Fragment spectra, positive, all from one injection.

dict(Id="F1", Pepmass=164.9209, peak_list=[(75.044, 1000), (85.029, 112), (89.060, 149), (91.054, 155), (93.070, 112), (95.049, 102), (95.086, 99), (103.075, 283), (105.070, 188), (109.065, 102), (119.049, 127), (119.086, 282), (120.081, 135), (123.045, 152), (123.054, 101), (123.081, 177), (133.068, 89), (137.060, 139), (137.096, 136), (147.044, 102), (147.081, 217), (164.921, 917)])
Formula: undetermined. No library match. Retention time: 39 s.

dict(Id="F2", Pepmass=250.1445, ChargeState="1+", peak_list=[(86.060, 7, "C4H8NO+"), (126.055, 10, "C6H8NO2+"), (138.055, 9, "C7H8NO2+"), (140.071, 7, "C7H10NO2+"), (146.097, 6, "C10H12N+"), (162.092, 8, "C10H12NO+ loss of C4H8O2"), (176.107, 19, "C11H14NO+ loss of C3H6O2"), (188.107, 8, "C12H14NO+ loss of C2H6O2"), (190.086, 7, "C11H12NO2+ loss of C3H8O"), (190.123, 25, "C12H16NO+ loss of C2H4O2"), (192.102, 7, "C11H14NO2+ loss of C3H6O"), (200.092, 6), (204.102, 18, "C12H14NO2+ loss of C2H6O"), (204.138, 13, "C13H18NO+ loss of CH2O2"), (206.117, 12, "C12H16NO2+ loss of C2H4O"), (214.125, 8), (218.102, 15), (218.119, 8), (232.098, 44), (232.134, 37, "C14H18NO2+ loss of H2O"), (232.152, 18), (250.144, 1000, "precursor")])
Ion formula C14H20NO3+; adduct and structure open. Estimated probability 0.95. Retention time: 40 s.

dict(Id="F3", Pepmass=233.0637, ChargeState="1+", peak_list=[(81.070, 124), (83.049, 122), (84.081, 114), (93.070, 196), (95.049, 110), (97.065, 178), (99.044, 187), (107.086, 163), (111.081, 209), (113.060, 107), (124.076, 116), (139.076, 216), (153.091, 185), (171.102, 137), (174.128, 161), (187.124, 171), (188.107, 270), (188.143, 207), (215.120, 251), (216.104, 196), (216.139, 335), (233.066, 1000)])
By mass alone: 113.060 C6H9O2+, 107.086 C8H11+, 99.044 C5H7O2+, 95.049 C6H7O+, 93.070 C7H9+, 83.049 C5H7O+, 81.070 C6H9+. Formula: undetermined. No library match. Retention time: 39 s.

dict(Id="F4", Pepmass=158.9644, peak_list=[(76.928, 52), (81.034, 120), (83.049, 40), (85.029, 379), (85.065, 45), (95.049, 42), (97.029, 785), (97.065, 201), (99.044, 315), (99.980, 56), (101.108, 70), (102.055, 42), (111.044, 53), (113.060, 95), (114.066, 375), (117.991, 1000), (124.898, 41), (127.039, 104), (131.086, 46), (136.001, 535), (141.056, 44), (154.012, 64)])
Reads as inorganic or metal-containing ion. A better scan would help confirm this. Estimated probability 0.78. Retention time: 38 s.

dict(Id="F5", Pepmass=308.1863, ChargeState="1+", peak_list=[(83.049, 6, "C5H7O+"), (99.044, 7, "C5H7O2+"), (110.060, 6, "C6H8NO+"), (111.044, 9, "C6H7O2+"), (126.055, 7, "C6H8NO2+"), (126.092, 6, "C7H12NO+"), (138.055, 9, "C7H8NO2+"), (162.113, 14, "C7H16NO3+"), (208.132, 7), (234.112, 7, "C13H16NO3+ loss of C4H10O"), (248.130, 8), (248.165, 6, "C15H22NO2+ loss of C2H4O2"), (262.146, 7), (262.179, 8), (264.197, 7, "C16H26NO2+ loss of CO2"), (276.144, 18), (290.105, 16), (290.141, 24), (290.176, 16, "C17H24NO3+ loss of H2O"), (291.100, 6), (291.134, 23), (308.186, 1000, "precursor")])
Ion formula C17H26NO4+; adduct and structure open. A better scan would help confirm this. Estimated probability 0.93. Retention time: 43 s.

dict(Id="F6", Pepmass=278.1758, ChargeState="1+", peak_list=[(146.097, 6, "C10H12N+"), (158.081, 6, "C7H12NO3+"), (160.112, 12, "C11H14N+"), (162.091, 7, "C10H12NO+"), (174.128, 7, "C12H16N+"), (190.086, 6, "C11H12NO2+ loss of C5H12O"), (200.107, 7, "C13H14NO+ loss of C3H10O2"), (204.102, 7, "C12H14NO2+ loss of C4H10O"), (204.139, 7, "C13H18NO+ loss of C3H6O2"), (216.138, 9, "C14H18NO+ loss of C2H6O2"), (218.117, 19, "C13H16NO2+ loss of C3H8O"), (218.153, 6), (232.098, 9), (232.133, 18, "C14H18NO2+ loss of C2H6O"), (234.148, 15, "C14H20NO2+ loss of C2H4O"), (236.128, 5, "C13H18NO3+ loss of C3H6"), (246.113, 13), (260.092, 13), (260.129, 37), (260.165, 24, "C16H22NO2+ loss of H2O"), (261.125, 6), (278.175, 1000, "precursor")])
Best ion formula, uncertain: C16H24NO3+. Estimated probability 0.89. Retention time: 42 s.

dict(Id="F7", Pepmass=234.1495, ChargeState="1+", peak_list=[(99.044, 5, "C5H7O2+"), (136.022, 11), (136.061, 6), (146.096, 7, "C10H12N+ loss of C4H8O2"), (160.112, 8, "C11H14N+ loss of C3H6O2"), (173.083, 5, "C11H11NO+•"), (174.128, 13, "C12H16N+ loss of C2H4O2"), (176.107, 6, "C11H14NO+ loss of C3H6O"), (181.086, 5), (188.107, 24, "C12H14NO+ loss of C2H6O"), (188.143, 9, "C13H18N+ loss of CH2O2"), (190.122, 8, "C12H16NO+ loss of C2H4O"), (199.097, 7), (202.123, 13, "C13H16NO+ loss of CH4O"), (206.118, 7, "C12H16NO2+ loss of C2H4"), (216.103, 47), (216.138, 21, "C14H18NO+ loss of H2O"), (216.173, 6), (234.149, 1000, "precursor")])
Ion formula C14H20NO2+; adduct and structure open. Estimated probability 0.93. Retention time: 42 s.

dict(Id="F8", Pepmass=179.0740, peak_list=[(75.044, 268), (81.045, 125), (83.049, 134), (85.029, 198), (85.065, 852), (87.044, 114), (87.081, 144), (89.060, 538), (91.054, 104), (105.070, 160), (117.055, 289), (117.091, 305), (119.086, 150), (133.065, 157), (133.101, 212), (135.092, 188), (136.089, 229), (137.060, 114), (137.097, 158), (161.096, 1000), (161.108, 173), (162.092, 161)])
By mass alone: 117.091 C6H13O2+, 117.055 C5H9O3+, 89.060 C4H9O2+, 87.081 C5H11O+, 87.044 C4H7O2+, 85.065 C5H9O+, 75.044 C3H7O2+. Formula: undetermined. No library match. Retention time: 40 s.

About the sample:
Source given for the study: environmental samples
MS platform: Q Exactive
Study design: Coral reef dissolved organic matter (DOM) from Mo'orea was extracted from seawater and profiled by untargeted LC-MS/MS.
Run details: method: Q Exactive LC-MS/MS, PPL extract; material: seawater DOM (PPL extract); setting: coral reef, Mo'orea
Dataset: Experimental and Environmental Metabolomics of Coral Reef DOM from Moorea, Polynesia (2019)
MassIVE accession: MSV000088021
